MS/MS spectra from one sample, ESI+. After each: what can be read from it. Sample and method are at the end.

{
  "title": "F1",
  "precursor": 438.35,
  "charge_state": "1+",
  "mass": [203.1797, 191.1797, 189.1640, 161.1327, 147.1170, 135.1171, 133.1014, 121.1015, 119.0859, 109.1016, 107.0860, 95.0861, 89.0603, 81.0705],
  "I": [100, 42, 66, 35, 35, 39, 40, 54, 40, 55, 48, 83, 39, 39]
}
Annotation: Fragments with one fitting formula: 161.1327 C12H17+, 147.1170 C11H15+, 135.1171 C10H15+, 133.1014 C10H13+, 119.0859 C9H11+, 109.1016 C8H13+, 107.0860 C8H11+, 95.0861 C7H11+, 89.0603 C4H9O2+, 81.0705 C6H9+. No confident formula. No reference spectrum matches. Retention time: 425 s.

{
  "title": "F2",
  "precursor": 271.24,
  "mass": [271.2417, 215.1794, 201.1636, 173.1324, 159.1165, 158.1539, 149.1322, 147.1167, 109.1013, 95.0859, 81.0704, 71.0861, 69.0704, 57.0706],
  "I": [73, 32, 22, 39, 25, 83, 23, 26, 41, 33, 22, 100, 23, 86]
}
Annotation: Fragments with one fitting formula: 173.1324 C13H17+, 149.1322 C11H17+, 147.1167 C11H15+, 109.1013 C8H13+, 95.0859 C7H11+, 81.0704 C6H9+, 71.0861 C5H11+, 69.0704 C5H9+, 57.0706 C4H9+. No confident formula. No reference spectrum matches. Retention time: 435 s.

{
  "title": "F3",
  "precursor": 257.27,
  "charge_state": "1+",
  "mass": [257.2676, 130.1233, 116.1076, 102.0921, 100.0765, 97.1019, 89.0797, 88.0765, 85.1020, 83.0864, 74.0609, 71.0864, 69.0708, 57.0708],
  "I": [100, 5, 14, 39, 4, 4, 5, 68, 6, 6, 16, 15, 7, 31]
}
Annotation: No confident formula. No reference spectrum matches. Retention time: 427 s.

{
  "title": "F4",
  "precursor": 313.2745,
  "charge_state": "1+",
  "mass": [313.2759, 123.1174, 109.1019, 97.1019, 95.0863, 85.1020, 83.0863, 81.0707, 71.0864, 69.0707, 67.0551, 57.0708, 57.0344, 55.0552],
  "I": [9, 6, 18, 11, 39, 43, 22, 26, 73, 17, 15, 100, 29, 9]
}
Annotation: Fragments with one fitting formula: 123.1174 C9H15+, 109.1019 C8H13+, 97.1019 C7H13+, 95.0863 C7H11+. No confident formula. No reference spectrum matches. Retention time: 436 s.

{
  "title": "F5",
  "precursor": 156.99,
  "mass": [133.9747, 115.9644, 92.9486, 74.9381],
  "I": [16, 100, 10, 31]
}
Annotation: Reads as inorganic or metal-containing ion. Retention time: 433 s.

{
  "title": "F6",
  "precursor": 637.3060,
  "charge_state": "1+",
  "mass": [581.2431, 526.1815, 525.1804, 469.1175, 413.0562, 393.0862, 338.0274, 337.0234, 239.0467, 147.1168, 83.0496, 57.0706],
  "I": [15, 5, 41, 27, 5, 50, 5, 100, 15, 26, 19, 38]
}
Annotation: Fragments with one fitting formula: 147.1168 C11H15+, 83.0496 C5H7O+. No confident formula. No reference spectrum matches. Retention time: 435 s.

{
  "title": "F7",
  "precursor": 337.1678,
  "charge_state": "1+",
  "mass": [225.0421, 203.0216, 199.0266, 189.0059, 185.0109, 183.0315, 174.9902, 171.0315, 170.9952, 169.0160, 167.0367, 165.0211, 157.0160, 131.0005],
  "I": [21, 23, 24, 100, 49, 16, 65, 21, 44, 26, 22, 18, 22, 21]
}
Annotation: Likely nickel adduct ion: NiC15H35O2S+. Retention time: 439 s.

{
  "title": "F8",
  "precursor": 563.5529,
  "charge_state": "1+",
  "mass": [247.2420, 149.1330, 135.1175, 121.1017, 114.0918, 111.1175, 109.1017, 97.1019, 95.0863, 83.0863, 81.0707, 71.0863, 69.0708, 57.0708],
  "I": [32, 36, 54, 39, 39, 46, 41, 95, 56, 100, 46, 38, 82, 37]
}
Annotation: Fragments with one fitting formula: 149.1330 C11H17+, 135.1175 C10H15+, 114.0918 C6H12NO+, 111.1175 C8H15+, 109.1017 C8H13+, 97.1019 C7H13+, 95.0863 C7H11+. No confident formula. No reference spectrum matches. Retention time: 436 s.

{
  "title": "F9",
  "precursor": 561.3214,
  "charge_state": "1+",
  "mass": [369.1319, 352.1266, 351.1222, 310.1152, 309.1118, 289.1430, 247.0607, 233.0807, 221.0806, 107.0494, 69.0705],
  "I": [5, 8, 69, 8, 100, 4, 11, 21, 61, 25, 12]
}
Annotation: Fragments with one fitting formula: 107.0494 C7H7O+, 69.0705 C5H9+. No confident formula. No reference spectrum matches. Retention time: 434 s.

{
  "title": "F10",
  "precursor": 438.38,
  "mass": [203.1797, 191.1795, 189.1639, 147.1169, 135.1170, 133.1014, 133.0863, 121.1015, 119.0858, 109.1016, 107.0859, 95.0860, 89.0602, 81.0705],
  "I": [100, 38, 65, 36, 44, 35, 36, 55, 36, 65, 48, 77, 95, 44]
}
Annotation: Fragments with one fitting formula: 147.1169 C11H15+, 135.1170 C10H15+, 133.1014 C10H13+, 133.0863 C6H13O3+, 119.0858 C9H11+, 109.1016 C8H13+, 107.0859 C8H11+, 95.0860 C7H11+, 89.0602 C4H9O2+, 81.0705 C6H9+. No confident formula. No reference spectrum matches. Retention time: 424 s.

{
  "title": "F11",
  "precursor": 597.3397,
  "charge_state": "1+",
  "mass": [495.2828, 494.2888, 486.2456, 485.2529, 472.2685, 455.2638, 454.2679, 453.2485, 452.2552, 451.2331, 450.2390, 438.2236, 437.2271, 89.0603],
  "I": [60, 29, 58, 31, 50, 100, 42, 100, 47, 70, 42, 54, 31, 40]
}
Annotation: Fragments with one fitting formula: 89.0603 C4H9O2+. No confident formula. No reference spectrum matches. Retention time: 427 s.

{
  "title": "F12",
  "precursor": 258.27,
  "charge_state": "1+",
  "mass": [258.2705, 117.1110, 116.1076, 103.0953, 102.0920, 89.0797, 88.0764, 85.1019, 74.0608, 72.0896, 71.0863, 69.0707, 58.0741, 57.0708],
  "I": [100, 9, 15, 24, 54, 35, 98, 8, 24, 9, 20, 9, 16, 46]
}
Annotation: [M+H]+ of C16H33NO; probably Palmitamide, CCCCCCCCCCCCCCCC(N)=O or a near isomer. Class: Fatty Acyls. What was isolated is the M+2 isotope of that ion. Retention time: 428 s.

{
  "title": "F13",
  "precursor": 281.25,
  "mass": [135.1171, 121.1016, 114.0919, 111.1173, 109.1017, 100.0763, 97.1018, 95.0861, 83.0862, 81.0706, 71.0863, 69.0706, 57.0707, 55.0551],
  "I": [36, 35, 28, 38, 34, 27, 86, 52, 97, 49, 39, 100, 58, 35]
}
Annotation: Fragments with one fitting formula: 97.1018 C7H13+, 95.0861 C7H11+, 83.0862 C6H11+, 81.0706 C6H9+. No confident formula. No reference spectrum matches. Retention time: 440 s.

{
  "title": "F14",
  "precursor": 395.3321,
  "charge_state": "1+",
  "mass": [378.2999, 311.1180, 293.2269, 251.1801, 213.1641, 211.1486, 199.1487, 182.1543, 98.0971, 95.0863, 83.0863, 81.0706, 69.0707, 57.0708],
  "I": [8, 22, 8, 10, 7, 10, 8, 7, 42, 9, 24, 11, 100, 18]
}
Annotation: Fragments with one fitting formula: 98.0971 C6H12N+, 95.0863 C7H11+, 81.0706 C6H9+. No confident formula. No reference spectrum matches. Retention time: 441 s.

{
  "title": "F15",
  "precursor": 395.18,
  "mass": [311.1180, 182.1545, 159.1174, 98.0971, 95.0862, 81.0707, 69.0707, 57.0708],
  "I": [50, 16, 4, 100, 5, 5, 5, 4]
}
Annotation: Fragments with one fitting formula: 98.0971 C6H12N+, 95.0862 C7H11+. No confident formula. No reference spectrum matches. Retention time: 428 s.

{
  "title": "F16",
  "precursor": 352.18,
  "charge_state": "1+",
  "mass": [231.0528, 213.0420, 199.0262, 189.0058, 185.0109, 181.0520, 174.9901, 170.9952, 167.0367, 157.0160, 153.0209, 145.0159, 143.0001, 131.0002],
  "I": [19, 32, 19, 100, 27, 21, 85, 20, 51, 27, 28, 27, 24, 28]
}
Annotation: Reads as metal adduct ion. Retention time: 432 s.

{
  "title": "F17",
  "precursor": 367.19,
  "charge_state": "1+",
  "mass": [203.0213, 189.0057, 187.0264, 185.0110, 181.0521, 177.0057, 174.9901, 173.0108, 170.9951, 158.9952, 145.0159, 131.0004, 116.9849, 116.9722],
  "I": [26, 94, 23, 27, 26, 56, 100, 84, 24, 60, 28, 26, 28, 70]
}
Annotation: No confident formula. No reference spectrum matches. Retention time: 423 s.

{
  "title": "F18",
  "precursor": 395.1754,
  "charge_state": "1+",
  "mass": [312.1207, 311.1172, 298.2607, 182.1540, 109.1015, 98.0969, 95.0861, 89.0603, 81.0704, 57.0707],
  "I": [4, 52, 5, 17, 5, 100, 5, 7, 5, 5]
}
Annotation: Fragments with one fitting formula: 98.0969 C6H12N+, 95.0861 C7H11+, 89.0603 C4H9O2+. No confident formula. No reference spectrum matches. Retention time: 431 s.

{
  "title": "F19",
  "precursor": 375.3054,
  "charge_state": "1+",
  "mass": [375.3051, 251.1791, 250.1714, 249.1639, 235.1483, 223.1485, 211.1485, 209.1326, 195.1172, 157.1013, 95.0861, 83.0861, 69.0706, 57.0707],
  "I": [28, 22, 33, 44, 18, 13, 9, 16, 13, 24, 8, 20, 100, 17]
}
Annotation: Fragments with one fitting formula: 157.1013 C12H13+, 95.0861 C7H11+, 83.0861 C6H11+. No confident formula. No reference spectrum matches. Retention time: 430 s.

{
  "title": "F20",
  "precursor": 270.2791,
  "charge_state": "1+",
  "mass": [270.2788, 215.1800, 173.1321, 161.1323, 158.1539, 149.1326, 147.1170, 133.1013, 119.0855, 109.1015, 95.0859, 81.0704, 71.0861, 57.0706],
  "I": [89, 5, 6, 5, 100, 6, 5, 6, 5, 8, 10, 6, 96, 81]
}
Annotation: Fragments with one fitting formula: 158.1539 C9H20NO+, 71.0861 C5H11+. No confident formula. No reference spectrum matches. Retention time: 434 s.

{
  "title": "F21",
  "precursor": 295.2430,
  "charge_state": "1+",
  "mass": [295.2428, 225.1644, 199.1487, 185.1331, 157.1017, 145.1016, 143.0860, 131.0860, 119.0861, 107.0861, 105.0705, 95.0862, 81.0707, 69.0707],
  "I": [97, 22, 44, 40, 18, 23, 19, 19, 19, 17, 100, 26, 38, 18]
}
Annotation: Fragments with one fitting formula: 157.1017 C12H13+, 145.1016 C11H13+, 143.0860 C11H11+, 131.0860 C10H11+, 119.0861 C9H11+, 107.0861 C8H11+, 105.0705 C8H9+, 95.0862 C7H11+. No confident formula. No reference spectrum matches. Retention time: 438 s.

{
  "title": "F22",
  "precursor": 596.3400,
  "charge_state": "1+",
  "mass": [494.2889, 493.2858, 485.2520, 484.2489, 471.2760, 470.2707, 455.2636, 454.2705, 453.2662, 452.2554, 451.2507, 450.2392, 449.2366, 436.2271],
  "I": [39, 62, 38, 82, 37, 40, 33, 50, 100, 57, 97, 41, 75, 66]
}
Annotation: No confident formula. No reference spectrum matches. Retention time: 428 s.

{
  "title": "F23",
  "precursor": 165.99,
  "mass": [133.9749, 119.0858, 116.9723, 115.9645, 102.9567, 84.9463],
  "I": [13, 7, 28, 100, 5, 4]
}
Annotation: Reads as inorganic or metal-containing ion. Retention time: 428 s.

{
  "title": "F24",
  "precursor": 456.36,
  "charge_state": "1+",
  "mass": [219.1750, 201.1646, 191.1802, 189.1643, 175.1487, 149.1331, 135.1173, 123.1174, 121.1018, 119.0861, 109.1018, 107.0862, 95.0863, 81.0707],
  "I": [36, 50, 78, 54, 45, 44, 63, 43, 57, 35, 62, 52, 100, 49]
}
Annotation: Fragments with one fitting formula: 149.1331 C11H17+, 135.1173 C10H15+, 123.1174 C9H15+, 119.0861 C9H11+, 109.1018 C8H13+, 107.0862 C8H11+. No confident formula. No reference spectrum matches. Retention time: 437 s.

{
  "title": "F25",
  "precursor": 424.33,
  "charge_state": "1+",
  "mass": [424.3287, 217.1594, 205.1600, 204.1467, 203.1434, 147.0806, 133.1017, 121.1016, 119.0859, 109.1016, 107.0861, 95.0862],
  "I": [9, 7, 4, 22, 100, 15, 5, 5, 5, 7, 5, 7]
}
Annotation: Fragments with one fitting formula: 109.1016 C8H13+, 107.0861 C8H11+, 95.0862 C7H11+. No confident formula. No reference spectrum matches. Retention time: 431 s.

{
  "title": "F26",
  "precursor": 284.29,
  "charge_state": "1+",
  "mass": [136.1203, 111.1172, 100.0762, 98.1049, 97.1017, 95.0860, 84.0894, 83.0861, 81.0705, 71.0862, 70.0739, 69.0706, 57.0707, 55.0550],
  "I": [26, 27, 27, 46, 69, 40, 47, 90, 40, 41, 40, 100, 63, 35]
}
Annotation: Fragments with one fitting formula: 83.0861 C6H11+, 81.0705 C6H9+, 71.0862 C5H11+, 69.0706 C5H9+. No confident formula. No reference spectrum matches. Retention time: 436 s.

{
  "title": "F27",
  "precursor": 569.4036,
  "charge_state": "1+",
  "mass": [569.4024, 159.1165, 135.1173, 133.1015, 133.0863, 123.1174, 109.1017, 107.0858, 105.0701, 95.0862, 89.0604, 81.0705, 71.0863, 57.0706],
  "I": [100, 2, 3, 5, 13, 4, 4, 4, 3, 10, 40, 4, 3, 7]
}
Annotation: Fragments with one fitting formula: 135.1173 C10H15+, 133.1015 C10H13+, 133.0863 C6H13O3+, 123.1174 C9H15+, 109.1017 C8H13+, 107.0858 C8H11+, 105.0701 C8H9+, 95.0862 C7H11+, 89.0604 C4H9O2+, 81.0705 C6H9+. No confident formula. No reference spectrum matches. Retention time: 439 s.

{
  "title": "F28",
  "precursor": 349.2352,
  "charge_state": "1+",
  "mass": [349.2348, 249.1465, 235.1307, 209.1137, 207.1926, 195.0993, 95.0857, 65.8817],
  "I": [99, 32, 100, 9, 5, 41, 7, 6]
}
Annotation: Fragments with one fitting formula: 95.0857 C7H11+. No confident formula. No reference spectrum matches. Retention time: 440 s.

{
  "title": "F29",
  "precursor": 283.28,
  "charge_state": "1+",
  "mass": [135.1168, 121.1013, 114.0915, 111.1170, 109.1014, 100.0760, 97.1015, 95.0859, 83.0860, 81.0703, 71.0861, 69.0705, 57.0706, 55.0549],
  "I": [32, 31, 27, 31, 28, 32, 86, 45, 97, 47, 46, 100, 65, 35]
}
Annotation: Fragments with one fitting formula: 83.0860 C6H11+, 81.0703 C6H9+, 71.0861 C5H11+, 69.0705 C5H9+. No confident formula. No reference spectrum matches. Retention time: 434 s.

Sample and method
Organism or sample type: Euphorbiaceae
MS platform: Q-Exactive Plus
Preparation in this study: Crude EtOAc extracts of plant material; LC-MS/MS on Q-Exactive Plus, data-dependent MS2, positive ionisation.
Setting: New Caledonia
Material: plant crude extract
Method: Q-Exactive Plus, ddMS2, positive mode
Extract: ethyl acetate
Data set: New Caledonian Euphorbiaceae part2
